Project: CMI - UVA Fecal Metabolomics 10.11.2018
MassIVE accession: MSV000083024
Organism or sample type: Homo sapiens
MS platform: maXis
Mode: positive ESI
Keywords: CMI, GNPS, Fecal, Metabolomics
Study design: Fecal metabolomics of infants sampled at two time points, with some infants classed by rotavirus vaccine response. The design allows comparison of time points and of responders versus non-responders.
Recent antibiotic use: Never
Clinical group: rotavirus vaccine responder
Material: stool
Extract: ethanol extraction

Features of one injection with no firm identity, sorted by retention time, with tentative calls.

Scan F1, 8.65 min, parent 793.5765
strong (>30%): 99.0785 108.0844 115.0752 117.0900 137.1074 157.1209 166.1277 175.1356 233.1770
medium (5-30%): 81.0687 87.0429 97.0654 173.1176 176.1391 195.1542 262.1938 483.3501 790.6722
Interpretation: Small ions: 173.1176 C9H17O3+, 137.1074 C8H13N2+, 97.0654 C6H9O+. No confident formula. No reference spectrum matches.

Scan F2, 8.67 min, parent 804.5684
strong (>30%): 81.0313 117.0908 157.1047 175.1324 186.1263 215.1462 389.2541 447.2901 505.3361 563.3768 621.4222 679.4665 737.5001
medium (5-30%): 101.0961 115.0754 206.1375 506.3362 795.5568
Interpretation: Small ions: 115.0754 C6H11O2+, 101.0961 C6H13O+. No confident formula. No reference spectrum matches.

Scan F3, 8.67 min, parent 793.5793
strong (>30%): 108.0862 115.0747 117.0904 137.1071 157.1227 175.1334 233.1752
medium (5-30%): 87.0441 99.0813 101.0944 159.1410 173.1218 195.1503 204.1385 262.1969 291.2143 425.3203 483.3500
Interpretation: Small ions: 157.1227 C9H17O2+, 137.1071 C8H13N2+, 99.0813 C6H11O+, 87.0441 C4H7O2+. No confident formula. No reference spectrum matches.

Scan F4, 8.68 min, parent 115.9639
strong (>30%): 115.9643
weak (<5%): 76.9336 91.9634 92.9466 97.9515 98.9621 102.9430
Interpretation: Likely inorganic or metal-containing ion. Estimated probability 0.80.

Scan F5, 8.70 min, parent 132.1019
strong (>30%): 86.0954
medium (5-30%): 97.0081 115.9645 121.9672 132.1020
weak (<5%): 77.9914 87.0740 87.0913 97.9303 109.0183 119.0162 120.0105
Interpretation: Composition C6H14NO2+; not identified further. This scan alone may not settle the call.

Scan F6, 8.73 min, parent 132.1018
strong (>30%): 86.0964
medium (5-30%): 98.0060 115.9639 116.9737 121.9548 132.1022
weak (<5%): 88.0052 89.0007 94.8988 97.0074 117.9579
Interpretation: [M+H]+ of C6H13NO2; a weak lead is Leucine, CC(C)CC(N)C(=O)O or something close to it. Class: Carboxylic acids and derivatives. Estimated probability 0.52.
Peak formulas, by exact mass: 86.0964: C5H12N+; 132.1022: C6H14NO2+ (precursor)
Structure candidates for C6H13NO2 [M+H]+, most likely first: Leucine, CC(C)CC(N)C(=O)O 0.52; Isoleucine, CCC(C)C(N)C(=O)O 0.07; other 0.41

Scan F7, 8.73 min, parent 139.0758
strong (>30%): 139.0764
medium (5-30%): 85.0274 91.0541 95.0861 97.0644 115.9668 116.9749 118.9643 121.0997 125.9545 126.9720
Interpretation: C8H11O2+; most likely C8H10O2 as [M+H]+. No structure assigned.

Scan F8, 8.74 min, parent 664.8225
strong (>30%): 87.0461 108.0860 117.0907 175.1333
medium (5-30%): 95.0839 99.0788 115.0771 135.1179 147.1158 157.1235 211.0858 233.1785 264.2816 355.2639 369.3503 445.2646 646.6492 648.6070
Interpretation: No confident formula. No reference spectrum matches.

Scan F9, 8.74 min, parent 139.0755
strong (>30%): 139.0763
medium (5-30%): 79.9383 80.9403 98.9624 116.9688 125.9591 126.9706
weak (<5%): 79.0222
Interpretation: C8H11O2+; most likely C8H10O2 as [M+H]+. No structure assigned.

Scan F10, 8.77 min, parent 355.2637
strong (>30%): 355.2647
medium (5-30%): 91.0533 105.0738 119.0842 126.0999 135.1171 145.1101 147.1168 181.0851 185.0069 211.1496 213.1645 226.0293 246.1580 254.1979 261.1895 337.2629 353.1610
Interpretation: Tentative composition C24H35O2+. May be an in-source fragment.

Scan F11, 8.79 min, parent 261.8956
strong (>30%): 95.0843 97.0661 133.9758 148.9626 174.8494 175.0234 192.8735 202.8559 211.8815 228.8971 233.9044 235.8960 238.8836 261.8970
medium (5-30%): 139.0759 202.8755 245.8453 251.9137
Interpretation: Likely inorganic or metal-containing ion. Estimated probability 0.65.

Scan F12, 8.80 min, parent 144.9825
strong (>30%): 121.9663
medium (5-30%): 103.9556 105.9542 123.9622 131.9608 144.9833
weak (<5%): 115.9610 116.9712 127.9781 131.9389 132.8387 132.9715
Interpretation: Likely inorganic or metal-containing ion. Estimated probability 0.80.

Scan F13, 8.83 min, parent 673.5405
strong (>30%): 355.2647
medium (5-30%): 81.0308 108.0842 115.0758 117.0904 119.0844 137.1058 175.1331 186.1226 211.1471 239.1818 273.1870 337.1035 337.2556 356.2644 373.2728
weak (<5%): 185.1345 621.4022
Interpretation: [M+H]+ of C42H72O6; probably CCCCCCCCC=CCCCCCCCC(=O)OC1CCC2(C)C(C1)CC(O)C1C2CC(O)C2(C)C(C(C)CCC(=O)O)CCC12 or a near isomer. Class: Steroids and steroid derivatives. Estimated probability 0.74.
Peak formulas, by exact mass: 115.0758: C6H11O2+; 117.0904: C6H13O2+; 175.1331: C9H19O3+; 355.2647: C24H35O2+; 373.2728: C24H37O3+
Structure candidates for C42H72O6 [M+H]+, most likely first: CCCCCCCCC=CCCCCCCCC(=O)OC1CCC2(C)C(C1)CC(O)C1C2CC(O)C2(C)C(C(C)CCC(=O)O)CCC12 0.21; other 0.79

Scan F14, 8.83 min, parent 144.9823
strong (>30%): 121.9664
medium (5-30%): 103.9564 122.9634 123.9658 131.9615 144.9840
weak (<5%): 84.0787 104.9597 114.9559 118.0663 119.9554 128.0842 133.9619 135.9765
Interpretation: Likely inorganic or metal-containing ion. Estimated probability 0.80.

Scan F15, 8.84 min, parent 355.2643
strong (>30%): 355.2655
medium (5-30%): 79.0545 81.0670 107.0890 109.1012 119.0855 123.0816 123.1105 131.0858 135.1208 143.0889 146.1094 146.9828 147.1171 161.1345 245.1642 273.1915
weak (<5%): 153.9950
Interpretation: Tentative composition C24H35O2+. May be an in-source fragment.

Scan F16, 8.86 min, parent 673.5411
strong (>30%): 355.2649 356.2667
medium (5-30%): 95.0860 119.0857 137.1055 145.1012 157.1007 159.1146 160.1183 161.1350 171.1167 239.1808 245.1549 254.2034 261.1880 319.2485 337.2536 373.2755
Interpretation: [M+H]+ of C42H72O6; probably CCCCCCCCC=CCCCCCCCC(=O)OC1CCC2(C)C(C1)CC(O)C1C2CC(O)C2(C)C(C(C)CCC(=O)O)CCC12 or a near isomer. Class: Steroids and steroid derivatives. Estimated probability 0.86.
Peak formulas, by exact mass: 95.0860: C7H11+; 119.0857: C9H11+; 145.1012: C11H13+; 157.1007: C12H13+; 171.1167: C13H15+; 239.1808: C18H23+; 245.1549: C16H21O2+; 319.2485: C17H35O5+; 337.2536: C24H33O+; 355.2649: C24H35O2+; 373.2755: C24H37O3+
Structure candidates for C42H72O6 [M+H]+, most likely first: CCCCCCCCC=CCCCCCCCC(=O)OC1CCC2(C)C(C1)CC(O)C1C2CC(O)C2(C)C(C(C)CCC(=O)O)CCC12 0.10; other 0.90

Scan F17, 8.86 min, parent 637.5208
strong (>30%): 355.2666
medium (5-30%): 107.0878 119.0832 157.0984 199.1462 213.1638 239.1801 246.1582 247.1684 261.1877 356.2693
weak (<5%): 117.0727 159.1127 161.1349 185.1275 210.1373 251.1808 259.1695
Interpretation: Tentative composition C42H69O4+.

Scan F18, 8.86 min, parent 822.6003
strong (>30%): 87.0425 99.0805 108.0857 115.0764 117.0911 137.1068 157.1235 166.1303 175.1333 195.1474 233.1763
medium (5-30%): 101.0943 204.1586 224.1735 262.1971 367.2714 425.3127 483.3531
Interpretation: Small ions: 137.1068 C8H13N2+, 117.0911 C6H13O2+, 99.0805 C6H11O+. No confident formula. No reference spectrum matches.

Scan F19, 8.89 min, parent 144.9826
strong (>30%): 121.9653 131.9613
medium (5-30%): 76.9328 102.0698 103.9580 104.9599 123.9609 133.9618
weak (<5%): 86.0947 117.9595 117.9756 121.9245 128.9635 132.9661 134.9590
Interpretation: Likely inorganic or metal-containing ion. Estimated probability 0.80.

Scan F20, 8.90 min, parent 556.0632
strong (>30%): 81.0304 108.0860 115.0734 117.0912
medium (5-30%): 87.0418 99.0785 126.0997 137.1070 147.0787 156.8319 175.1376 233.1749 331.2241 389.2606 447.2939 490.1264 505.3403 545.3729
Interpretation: Tentative composition C22H18Cl2F6N3O3+. This scan alone may not settle the call.

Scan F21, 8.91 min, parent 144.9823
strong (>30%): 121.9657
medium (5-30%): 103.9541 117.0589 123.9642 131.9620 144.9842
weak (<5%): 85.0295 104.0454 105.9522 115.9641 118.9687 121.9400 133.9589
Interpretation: Likely inorganic or metal-containing ion. Estimated probability 0.80.

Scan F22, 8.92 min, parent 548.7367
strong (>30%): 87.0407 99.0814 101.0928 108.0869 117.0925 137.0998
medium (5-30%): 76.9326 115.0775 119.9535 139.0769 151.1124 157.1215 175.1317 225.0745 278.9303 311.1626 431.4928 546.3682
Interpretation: Small ions: 151.1124 C10H15O+. No confident formula. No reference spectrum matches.

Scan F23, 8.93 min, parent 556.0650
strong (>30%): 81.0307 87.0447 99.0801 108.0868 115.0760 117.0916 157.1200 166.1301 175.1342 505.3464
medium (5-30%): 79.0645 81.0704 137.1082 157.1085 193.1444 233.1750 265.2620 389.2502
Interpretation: Tentative composition C22H18Cl2F6N3O3+. This scan alone may not settle the call. Some main peaks are unassigned, so the spectrum may be mixed.

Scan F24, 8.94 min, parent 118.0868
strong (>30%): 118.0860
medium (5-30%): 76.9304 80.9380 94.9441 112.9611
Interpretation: Tentative composition C5H12NO2+.

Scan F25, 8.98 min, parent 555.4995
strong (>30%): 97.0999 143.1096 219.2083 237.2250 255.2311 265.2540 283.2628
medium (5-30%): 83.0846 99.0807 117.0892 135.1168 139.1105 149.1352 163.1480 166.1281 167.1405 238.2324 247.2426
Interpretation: Tentative composition C34H67O5+. Some main peaks are unassigned, so the spectrum may be mixed.
